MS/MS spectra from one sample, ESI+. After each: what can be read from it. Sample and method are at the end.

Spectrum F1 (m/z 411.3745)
strong (>30%): 187.123 [C12H15N2+] 411.374 [C28H47N2+ precursor]
medium (5-30%): 186.117
weak (<5%): 154.120 160.102 171.087 185.106 188.125 199.123 [C13H15N2+] 200.130 213.138 241.168 297.237 396.355
Ion formula probably C28H47N2+. This scan alone may not settle the call. Observed at 10.5 min.
Chance of each structure for C28H47N2 [M]+: 1-hexadecyl-3-phenyl-2-propylimidazol-1-ium, CCCCCCCCCCCCCCCC[n+]1ccn(-c2ccccc2)c1CCC 19%; 1-hexadecyl-3-phenyl-2-propan-2-ylimidazol-1-ium, CCCCCCCCCCCCCCCC[n+]1ccn(-c2ccccc2)c1C(C)C 4%; not listed 77%

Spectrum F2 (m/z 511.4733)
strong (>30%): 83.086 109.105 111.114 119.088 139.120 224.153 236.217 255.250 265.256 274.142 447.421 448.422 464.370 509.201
Ion formula probably C32H63O4+. This scan alone may not settle the call. Much of the strong signal is not assigned to this ion. Observed at 10.1 min.

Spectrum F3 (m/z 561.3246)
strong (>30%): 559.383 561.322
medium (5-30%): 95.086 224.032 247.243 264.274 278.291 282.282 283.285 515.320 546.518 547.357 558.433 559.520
Neutral losses: CH2O2 to 515.320. By mass alone: 95.086 C7H11+. Observed at 10.3 min.

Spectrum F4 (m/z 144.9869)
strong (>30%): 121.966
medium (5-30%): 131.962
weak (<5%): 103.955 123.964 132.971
Reads as inorganic or metal-containing ion. Observed at 10.4 min.

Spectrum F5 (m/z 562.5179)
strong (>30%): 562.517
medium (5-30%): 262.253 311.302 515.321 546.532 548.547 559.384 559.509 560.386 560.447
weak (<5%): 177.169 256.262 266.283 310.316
Ion formula probably C36H68NO3+. This scan alone may not settle the call. Observed at 10.1 min.

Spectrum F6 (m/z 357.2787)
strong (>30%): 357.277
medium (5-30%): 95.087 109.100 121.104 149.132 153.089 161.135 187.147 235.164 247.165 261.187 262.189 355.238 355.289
The ion is C24H37O2+. Observed at 10.2 min.

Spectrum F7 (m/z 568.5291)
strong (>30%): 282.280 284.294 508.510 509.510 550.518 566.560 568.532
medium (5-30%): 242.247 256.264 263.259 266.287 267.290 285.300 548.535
Ion formula probably C35H70NO4+. Observed at 10.1 min.

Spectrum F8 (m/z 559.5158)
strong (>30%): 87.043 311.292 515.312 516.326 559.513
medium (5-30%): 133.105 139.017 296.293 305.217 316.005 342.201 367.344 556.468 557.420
Ion formula probably C34H68N2NaO2+. This ion alone may not settle the call. Observed at 10.4 min.

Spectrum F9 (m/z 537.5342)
strong (>30%): 282.280 [C18H36NO+] 537.537 [C34H69N2O2+ precursor]
medium (5-30%): 281.298 283.284 299.307 [C18H39N2O+] 300.305 535.316 535.440
weak (<5%): 211.142 254.247 [C16H32NO+] 311.313 426.745 444.791 526.840
[M+H]+ of C34H68N2O2; a weak lead is N-[2-(hexadecanoylamino)ethyl]hexadecanamide, CCCCCCCCCCCCCCCC(=O)NCCNC(=O)CCCCCCCCCCCCCCC or something close to it. This scan alone may not settle the call. Observed at 10.4 min.
Chance of each structure for C34H68N2O2 [M+H]+: N-[2-(hexadecanoylamino)ethyl]hexadecanamide, CCCCCCCCCCCCCCCC(=O)NCCNC(=O)CCCCCCCCCCCCCCC 63%; not listed 37%

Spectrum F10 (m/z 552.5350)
strong (>30%): 534.524 [C35H68NO2+] 535.528 552.535 [C35H70NO3+ precursor]
medium (5-30%): 250.253 [C17H32N+] 264.270 [C18H34N+] 266.287 268.265 278.291 282.277 284.291 285.292 292.294 296.307 550.629
Probably Cer 35:1;O2, C35H69NO3, as [M+H]+. Observed at 10.2 min.

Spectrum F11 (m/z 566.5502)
strong (>30%): 548.540 [C36H70NO2+] 566.551 [C36H72NO3+ precursor]
medium (5-30%): 256.263 [C16H34NO+] 266.283 284.295 [C18H38NO+] 292.303 310.311 [C20H40NO+] 328.325 530.526 549.543
weak (<5%): 311.309 550.540 563.380 563.527
Likely formula C36H71NO3 ([M+H]+, ion C36H72NO3+). Observed at 10.2 min.

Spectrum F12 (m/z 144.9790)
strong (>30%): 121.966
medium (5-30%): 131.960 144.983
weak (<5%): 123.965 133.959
Reads as inorganic or metal-containing ion. This scan alone may not settle the call. Observed at 10.5 min.

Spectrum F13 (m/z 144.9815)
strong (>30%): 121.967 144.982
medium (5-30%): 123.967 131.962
Reads as inorganic or metal-containing ion. Observed at 10.4 min.

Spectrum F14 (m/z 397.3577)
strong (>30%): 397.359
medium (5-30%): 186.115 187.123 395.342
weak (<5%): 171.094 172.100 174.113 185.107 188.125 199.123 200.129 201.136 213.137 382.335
Candidate ion formulas, none certain: C27H45N2+ (score 0.63, explains 57%). The first would be C27H44N2 as [M+H]+. If C27H45N2+: main product ions: 199.123 C13H15N2+, 187.123 C12H15N2+, 185.107 C12H13N2+. Observed at 10.0 min.

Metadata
Organism: Homo sapiens
MS platform: maXis impact HD
Study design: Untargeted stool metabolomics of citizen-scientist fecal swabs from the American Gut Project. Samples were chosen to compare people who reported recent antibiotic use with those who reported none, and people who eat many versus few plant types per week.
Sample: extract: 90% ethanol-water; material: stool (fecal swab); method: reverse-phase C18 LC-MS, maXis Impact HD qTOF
Dataset: American Gut Phase 1 - Metabolomics
